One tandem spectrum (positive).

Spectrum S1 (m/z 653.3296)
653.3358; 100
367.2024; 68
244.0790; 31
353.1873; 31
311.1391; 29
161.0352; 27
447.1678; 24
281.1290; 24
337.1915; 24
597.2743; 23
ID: Losses from the precursor: C4H8 to 597.2743. tR 16.6 min.

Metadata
Organism: Burkholderia
Mass spectrometer: impact
Preparation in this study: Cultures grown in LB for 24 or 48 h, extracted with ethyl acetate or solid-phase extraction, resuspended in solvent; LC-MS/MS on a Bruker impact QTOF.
Extract: ethyl acetate
Time: 48 h
Medium: LB
Title: Burkholderia trimethoprim LB
Accession: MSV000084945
